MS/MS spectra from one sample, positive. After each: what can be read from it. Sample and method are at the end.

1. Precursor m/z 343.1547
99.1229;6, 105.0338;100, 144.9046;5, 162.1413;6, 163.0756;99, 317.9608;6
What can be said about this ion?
[M+H]+ of C20H22O5; probably Di(propylene glycol) dibenzoate, CC(COCC(C)OC(=O)c1ccccc1)OC(=O)c1ccccc1 or a near isomer. tR 7.5 min.
Peaks:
163.0756: C10H11O2+ (loss of C10H12O3)
105.0338: C7H5O+
Structure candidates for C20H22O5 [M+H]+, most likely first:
Di(propylene glycol) dibenzoate, CC(COCC(C)OC(=O)c1ccccc1)OC(=O)c1ccccc1: 50%
3-(3-benzoyloxypropoxy)propyl benzoate, O=C(OCCCOCCCOC(=O)c1ccccc1)c1ccccc1: 18%
2-(2-benzoyloxypropoxy)propyl benzoate, CC(COC(=O)c1ccccc1)OCC(C)OC(=O)c1ccccc1: 13%
3-(2-benzoyloxypropoxy)propyl benzoate, CC(COCCCOC(=O)c1ccccc1)OC(=O)c1ccccc1: 10%
not listed: 9%

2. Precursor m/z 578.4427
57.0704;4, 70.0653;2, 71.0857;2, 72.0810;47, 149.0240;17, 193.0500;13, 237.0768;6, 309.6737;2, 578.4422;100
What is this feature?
Small ions: 72.0810 C4H10N+, 57.0704 C4H9+. tR 7.5 min.

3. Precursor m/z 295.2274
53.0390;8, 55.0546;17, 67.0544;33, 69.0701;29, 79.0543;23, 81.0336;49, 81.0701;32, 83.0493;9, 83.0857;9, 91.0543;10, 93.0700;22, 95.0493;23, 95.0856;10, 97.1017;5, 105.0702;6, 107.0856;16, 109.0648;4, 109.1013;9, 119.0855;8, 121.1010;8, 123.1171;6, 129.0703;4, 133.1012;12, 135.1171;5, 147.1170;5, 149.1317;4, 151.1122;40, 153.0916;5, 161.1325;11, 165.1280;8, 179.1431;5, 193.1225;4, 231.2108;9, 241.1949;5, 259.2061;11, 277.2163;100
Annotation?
A weak lead: FA 18:3;O, C18H30O3, [M+H]+. tR 7.5 min.
Peaks:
277.2163: C18H29O2+ (loss of H2O)
259.2061: C18H27O+ (loss of 2 H2O)
241.1949: C18H25+ (loss of 3 H2O)
231.2108: C17H27+ (loss of CH2O2 + H2O)
193.1225: C12H17O2+ (loss of C6H14O)
179.1431: C12H19O+ (loss of C6H12O2)
165.1280: C11H17O+ (loss of C7H14O2)
161.1325: C12H17+ (loss of C6H14O3)
153.0916: C9H13O2+ (loss of C9H18O)
151.1122: C10H15O+ (loss of C8H16O2)
149.1317: C11H17+ (loss of C7H14O3)
147.1170: C11H15+ (loss of C7H16O3)
135.1171: C10H15+ (loss of C8H16O3)
133.1012: C10H13+ (loss of C8H18O3)
129.0703: C10H9+ (loss of C8H22O3)
123.1171: C9H15+ (loss of C9H16O3)
121.1010: C9H13+ (loss of C9H18O3)
119.0855: C9H11+ (loss of C9H20O3)
109.1013: C8H13+ (loss of C10H18O3)
109.0648: C7H9O+ (loss of C11H22O2)
107.0856: C8H11+ (loss of C10H20O3)
105.0702: C8H9+ (loss of C10H22O3)
97.1017: C7H13+ (loss of C11H18O3)
95.0856: C7H11+
95.0493: C6H7O+
93.0700: C7H9+
91.0543: C7H7+
83.0857: C6H11+
83.0493: C5H7O+
81.0701: C6H9+
81.0336: C5H5O+
79.0543: C6H7+
69.0701: C5H9+
67.0544: C5H7+
55.0546: C4H7+
53.0390: C4H5+

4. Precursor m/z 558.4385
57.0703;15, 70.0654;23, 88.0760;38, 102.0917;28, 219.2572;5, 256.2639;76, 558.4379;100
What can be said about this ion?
Formula candidates: C31H60NO7+ (93% of fragment height). If C31H60NO7+: main product ions: 256.2639 C16H34NO+, 102.0917 C5H12NO+, 88.0760 C4H10NO+, 70.0654 C4H8N+, 57.0703 C4H9+. tR 7.9 min.

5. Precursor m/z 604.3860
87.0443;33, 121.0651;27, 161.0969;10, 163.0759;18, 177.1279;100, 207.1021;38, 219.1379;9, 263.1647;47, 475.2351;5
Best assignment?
Likely Cc1cc(CCC(=O)OCCOCCOCCOC(=O)CCc2cc(C)c(O)c(C(C)(C)C)c2)cc(C(C)(C)C)c1O (C34H50O8, [M+NH4]+). Class: Benzene and substituted derivatives. tR 7.9 min.
Peaks:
475.2351: C26H35O8+ (loss of C8H19N)
263.1647: C16H23O3+ from *CCOC(=O)CCc1cc(C)c(O)c(C(C)(C)C)c1
219.1379: C14H19O2+ from *C(=O)CCc1cc(C)c(O)c(C(C)(C)C)c1
207.1021: C12H15O3+
177.1279: C12H17O+ from *Cc1cc(C)c(O)c(C(C)(C)C)c1
163.0759: C10H11O2+
161.0969: C11H13O+
121.0651: C8H9O+
87.0443: C4H7O2+
Structure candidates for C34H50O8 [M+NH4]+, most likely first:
Cc1cc(CCC(=O)OCCOCCOCCOC(=O)CCc2cc(C)c(O)c(C(C)(C)C)c2)cc(C(C)(C)C)c1O: 84%
not listed: 16%

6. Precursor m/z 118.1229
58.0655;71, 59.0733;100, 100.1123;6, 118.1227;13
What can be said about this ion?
Likely N,N-Diethylethanolamine, CCN(CC)CCO (C6H15NO, [M+H]+). Class: Organonitrogen compounds. tR 8.0 min.
Peaks:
118.1227: precursor
100.1123: C6H14N+ (loss of H2O)
58.0655: C3H8N+ (loss of C3H8O)
Structure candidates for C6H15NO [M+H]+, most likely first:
N,N-Diethylethanolamine, CCN(CC)CCO: 85%
not listed: 15%

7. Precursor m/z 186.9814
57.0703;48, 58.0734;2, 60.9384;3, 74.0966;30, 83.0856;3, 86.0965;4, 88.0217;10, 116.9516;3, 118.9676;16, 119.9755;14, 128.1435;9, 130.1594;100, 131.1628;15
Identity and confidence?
No annotation. tR 8.3 min.

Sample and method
Sample origin: Homo sapiens
Acquired on: Q Exactive
Sample metadata: clinical group: cystic fibrosis
Dataset: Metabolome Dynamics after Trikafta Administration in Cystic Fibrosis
Tags: Cystic fibrosis, TRIKAFTA
